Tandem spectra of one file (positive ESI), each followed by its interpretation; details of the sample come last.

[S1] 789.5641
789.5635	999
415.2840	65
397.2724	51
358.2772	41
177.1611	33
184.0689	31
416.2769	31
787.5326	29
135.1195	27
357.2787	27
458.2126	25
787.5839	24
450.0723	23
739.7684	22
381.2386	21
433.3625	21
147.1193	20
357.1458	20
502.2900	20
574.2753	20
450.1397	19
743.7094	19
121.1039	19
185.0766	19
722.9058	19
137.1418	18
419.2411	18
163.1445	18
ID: Tentative composition C48H78NaO7+. This scan alone may not settle the call. RT 791 s.

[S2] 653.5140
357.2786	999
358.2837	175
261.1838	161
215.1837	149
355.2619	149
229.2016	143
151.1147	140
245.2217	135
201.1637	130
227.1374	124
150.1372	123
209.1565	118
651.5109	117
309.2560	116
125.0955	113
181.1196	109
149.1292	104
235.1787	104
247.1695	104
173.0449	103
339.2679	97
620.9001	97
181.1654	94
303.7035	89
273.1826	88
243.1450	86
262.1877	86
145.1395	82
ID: Tentative composition C42H69O5+. (p = 0.80). RT 810 s.
Peak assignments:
- m/z 125.0955 C8H13O+
- m/z 173.0449 C7H9O5+
- m/z 201.1637 C15H21+
- m/z 247.1695 C16H23O2+
- m/z 261.1838 C17H25O2+
- m/z 309.2560 C23H33+
- m/z 339.2679 C24H35O+
- m/z 355.2619 C24H35O2+
- m/z 357.2786 C24H37O2+
Possible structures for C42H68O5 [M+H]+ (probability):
- CCC=CCC=CCC=CCCCCCCCC(=O)OC1CCC2(C)C(CCC3C2CC(O)C2(C)C(C(C)CCC(=O)O)CCC32)C1 0.21
- not listed 0.79

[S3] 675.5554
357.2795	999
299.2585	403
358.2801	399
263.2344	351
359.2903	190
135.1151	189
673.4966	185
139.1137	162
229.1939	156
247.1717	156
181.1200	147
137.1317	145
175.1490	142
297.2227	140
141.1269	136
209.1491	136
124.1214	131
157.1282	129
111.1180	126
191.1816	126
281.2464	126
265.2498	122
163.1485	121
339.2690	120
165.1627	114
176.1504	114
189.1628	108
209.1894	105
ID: Tentative composition C42H75O6+. (p = 0.80). RT 822 s.
Peak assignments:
- m/z 137.1317 C10H17+
- m/z 141.1269 C9H17O+
- m/z 163.1485 C12H19+
- m/z 165.1627 C12H21+
- m/z 175.1490 C13H19+
- m/z 189.1628 C14H21+
- m/z 209.1894 C14H25O+
- m/z 229.1939 C17H25+
- m/z 281.2464 C18H33O2+
- m/z 297.2227 C21H29O+
- m/z 299.2585 C18H35O3+
- m/z 339.2690 C24H35O+
- m/z 357.2795 C24H37O2+

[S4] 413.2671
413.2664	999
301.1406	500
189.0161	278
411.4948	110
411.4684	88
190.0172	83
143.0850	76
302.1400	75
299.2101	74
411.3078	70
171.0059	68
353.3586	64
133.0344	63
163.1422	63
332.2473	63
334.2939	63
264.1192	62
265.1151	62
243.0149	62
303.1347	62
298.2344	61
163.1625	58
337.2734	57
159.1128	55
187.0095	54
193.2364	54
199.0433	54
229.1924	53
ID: Tentatively Diisooctyl phthalate, CC(C)CCCCCOC(=O)c1ccccc1C(=O)OCCCCCC(C)C or a related isomer (C24H38O4, [M+Na]+). RT 803 s.

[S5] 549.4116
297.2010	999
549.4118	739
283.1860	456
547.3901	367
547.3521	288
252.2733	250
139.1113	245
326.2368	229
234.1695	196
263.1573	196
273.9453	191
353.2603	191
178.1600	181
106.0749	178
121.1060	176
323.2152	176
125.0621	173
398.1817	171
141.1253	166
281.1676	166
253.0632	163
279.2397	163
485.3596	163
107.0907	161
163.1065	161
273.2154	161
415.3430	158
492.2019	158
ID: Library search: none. No formula scored well. Fragments with one fitting formula: 163.1065 C6H15N2O3+. RT 799 s.

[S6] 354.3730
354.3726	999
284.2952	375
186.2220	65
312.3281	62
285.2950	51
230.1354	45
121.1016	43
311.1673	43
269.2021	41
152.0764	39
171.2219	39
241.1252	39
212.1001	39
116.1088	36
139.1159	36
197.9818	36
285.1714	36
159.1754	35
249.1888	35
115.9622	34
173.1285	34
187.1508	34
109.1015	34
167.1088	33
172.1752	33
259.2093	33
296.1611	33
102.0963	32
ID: Likely formula C23H47NO ([M+H]+, ion C23H48NO+). (p = 0.78). RT 828 s.
Peak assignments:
- m/z 109.1015 C8H13+
- m/z 121.1016 C9H13+
- m/z 186.2220 C12H28N+
- m/z 284.2952 C18H38NO+ (loss of C5H10)
- m/z 354.3726 C23H48NO+ (precursor)

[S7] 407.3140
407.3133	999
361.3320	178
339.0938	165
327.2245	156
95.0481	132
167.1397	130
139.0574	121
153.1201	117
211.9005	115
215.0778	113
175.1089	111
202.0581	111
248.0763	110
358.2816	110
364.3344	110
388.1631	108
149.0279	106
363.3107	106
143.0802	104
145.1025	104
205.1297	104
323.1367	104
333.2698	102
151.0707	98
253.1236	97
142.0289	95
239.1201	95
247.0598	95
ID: The ion is C23H44NaO4+. This ion alone may not settle the call. RT 819 s.

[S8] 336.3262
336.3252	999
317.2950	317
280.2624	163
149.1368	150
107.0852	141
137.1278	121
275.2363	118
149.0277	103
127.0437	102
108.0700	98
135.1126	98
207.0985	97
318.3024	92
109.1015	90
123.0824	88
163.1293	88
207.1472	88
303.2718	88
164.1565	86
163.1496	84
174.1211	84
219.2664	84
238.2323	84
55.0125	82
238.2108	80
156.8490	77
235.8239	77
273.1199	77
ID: Tentative composition C22H42NO+. This scan alone may not settle the call. RT 791 s.

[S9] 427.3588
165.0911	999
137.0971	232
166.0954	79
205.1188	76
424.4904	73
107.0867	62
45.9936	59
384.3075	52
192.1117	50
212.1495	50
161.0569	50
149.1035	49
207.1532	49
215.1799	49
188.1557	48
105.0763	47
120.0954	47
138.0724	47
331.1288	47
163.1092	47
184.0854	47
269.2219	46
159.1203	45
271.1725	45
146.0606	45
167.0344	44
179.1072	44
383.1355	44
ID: Tentative composition C29H47O2+. (p = 0.57). RT 783 s.
Peak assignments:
- m/z 165.0911 C10H13O2+
- m/z 179.1072 C11H15O2+
- m/z 215.1799 C16H23+

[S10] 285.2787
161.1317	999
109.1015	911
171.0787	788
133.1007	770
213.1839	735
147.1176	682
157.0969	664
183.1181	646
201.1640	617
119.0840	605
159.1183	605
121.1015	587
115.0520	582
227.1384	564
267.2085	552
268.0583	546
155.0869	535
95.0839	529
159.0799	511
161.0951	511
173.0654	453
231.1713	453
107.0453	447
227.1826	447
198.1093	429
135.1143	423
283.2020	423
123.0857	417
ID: Tentative composition C18H37O2+. Some main peaks are unassigned, so the spectrum may be mixed. RT 789 s.

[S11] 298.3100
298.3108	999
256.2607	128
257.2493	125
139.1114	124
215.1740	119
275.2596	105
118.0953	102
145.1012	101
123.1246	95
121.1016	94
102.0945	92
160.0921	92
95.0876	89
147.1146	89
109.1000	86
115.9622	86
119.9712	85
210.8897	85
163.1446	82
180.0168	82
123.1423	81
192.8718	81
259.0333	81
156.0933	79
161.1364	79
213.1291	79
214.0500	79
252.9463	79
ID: Tentative composition C19H40NO+. RT 771 s.

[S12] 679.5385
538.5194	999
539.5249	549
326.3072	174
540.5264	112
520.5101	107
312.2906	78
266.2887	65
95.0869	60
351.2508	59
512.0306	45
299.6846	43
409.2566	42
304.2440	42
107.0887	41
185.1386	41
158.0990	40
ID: A weak lead: PE-Cer 34:0;O3, C36H75N2O7P, [M+H]+. (p = 0.59). RT 800 s.
Peak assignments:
- m/z 312.2906 C19H38NO2+
- m/z 520.5101 C34H66NO2+
- m/z 538.5194 C34H68NO3+

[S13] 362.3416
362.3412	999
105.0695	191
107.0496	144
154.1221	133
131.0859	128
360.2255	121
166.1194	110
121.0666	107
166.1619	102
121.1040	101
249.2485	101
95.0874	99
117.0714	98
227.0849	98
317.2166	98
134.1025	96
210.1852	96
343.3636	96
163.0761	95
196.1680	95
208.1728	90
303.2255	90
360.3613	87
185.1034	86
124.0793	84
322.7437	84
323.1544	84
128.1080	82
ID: Tentative composition C24H44NO+. RT 797 s.

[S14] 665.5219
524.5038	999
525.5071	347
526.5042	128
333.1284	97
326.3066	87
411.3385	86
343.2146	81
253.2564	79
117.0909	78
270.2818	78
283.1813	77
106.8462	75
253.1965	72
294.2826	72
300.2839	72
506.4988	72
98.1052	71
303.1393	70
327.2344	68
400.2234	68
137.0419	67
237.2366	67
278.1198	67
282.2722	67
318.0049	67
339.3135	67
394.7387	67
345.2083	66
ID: A weak lead: PE-Cer 33:0;O3, C35H73N2O7P, [M+H]+. (p = 0.58). RT 773 s.
Peak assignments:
- m/z 117.0909 C6H13O2+
- m/z 326.3066 C20H40NO2+
- m/z 524.5038 C33H66NO3+

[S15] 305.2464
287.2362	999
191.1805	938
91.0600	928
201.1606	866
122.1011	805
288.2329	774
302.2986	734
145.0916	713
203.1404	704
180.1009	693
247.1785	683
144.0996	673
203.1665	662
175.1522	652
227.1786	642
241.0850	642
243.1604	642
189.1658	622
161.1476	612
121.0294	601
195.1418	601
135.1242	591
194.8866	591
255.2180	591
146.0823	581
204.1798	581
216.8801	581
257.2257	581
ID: Tentative composition C20H33O2+. Some main peaks are unassigned, so the spectrum may be mixed. RT 828 s.

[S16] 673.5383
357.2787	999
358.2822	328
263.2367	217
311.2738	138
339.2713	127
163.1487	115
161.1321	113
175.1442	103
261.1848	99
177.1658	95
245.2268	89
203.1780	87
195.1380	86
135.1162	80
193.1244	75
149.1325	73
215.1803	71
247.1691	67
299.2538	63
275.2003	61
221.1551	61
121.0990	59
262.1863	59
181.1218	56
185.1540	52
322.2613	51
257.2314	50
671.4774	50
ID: Tentatively CCCCCCCCC=CCCCCCCCC(=O)OC1CCC2(C)C(C1)CC(O)C1C2CC(O)C2(C)C(C(C)CCC(=O)O)CCC12 or a related isomer (C42H72O6, [M+H]+). (p = 0.55). RT 824 s.
Peak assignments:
- m/z 135.1162 C10H15+
- m/z 149.1325 C11H17+
- m/z 161.1321 C12H17+
- m/z 163.1487 C12H19+
- m/z 181.1218 C11H17O2+
- m/z 185.1540 C11H21O2+
- m/z 195.1380 C12H19O2+
- m/z 203.1780 C15H23+
- m/z 215.1803 C16H23+
- m/z 245.2268 C18H29+
- m/z 247.1691 C16H23O2+
- m/z 261.1848 C17H25O2+
- m/z 263.2367 C18H31O+
- m/z 275.2003 C18H27O2+
- m/z 311.2738 C23H35+
- m/z 357.2787 C24H37O2+

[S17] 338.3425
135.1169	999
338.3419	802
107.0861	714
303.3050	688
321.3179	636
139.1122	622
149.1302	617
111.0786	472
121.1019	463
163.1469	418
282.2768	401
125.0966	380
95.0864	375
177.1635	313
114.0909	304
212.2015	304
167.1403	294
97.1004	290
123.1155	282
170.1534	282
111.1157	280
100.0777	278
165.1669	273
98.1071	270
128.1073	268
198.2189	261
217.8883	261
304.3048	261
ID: A weak lead: FA 22:1 amide, C22H43NO, [M+H]+. (p = 0.64). RT 805 s.
Peak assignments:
- m/z 95.0864 C7H11+
- m/z 97.1004 C7H13+
- m/z 107.0861 C8H11+
- m/z 111.1157 C8H15+
- m/z 114.0909 C6H12NO+
- m/z 121.1019 C9H13+
- m/z 125.0966 C8H13O+
- m/z 128.1073 C7H14NO+
- m/z 135.1169 C10H15+
- m/z 139.1122 C9H15O+
- m/z 163.1469 C12H19+
- m/z 170.1534 C10H20NO+
- m/z 177.1635 C13H21+
- m/z 212.2015 C13H26NO+
- m/z 303.3050 C22H39+ (loss of H2O + NH3)
- m/z 338.3419 C22H44NO+ (precursor)

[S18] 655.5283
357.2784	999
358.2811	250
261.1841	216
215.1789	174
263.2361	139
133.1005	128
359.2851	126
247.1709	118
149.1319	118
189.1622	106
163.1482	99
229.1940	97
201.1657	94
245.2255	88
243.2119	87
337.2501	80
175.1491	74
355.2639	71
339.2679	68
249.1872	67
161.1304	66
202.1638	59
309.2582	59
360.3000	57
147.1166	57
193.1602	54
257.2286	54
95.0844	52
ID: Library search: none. No formula scored well. Fragments with one fitting formula: 163.1482 C12H19+, 149.1319 C11H17+, 147.1166 C11H15+, 133.1005 C10H13+. RT 813 s.

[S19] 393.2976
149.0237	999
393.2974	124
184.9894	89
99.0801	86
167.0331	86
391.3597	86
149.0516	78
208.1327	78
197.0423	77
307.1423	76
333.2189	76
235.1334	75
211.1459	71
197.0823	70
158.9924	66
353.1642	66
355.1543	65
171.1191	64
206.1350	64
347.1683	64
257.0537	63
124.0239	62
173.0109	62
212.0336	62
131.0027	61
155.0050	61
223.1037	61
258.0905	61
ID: Tentative composition C24H41O4+. This scan alone may not settle the call. (p = 0.69). RT 811 s.
Peak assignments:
- m/z 99.0801 C6H11O+
- m/z 149.0237 C8H5O3+
- m/z 167.0331 C8H7O4+
- m/z 235.1334 C14H19O3+
- m/z 393.2974 C24H41O4+ (precursor)

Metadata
The study covers: Homo sapiens, Rattus norvegicus
Instrument: maXis
Preparation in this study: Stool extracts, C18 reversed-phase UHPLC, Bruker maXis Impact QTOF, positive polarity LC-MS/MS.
Material: stool
Method: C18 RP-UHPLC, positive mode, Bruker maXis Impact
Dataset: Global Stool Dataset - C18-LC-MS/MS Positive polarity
Keywords: Stool
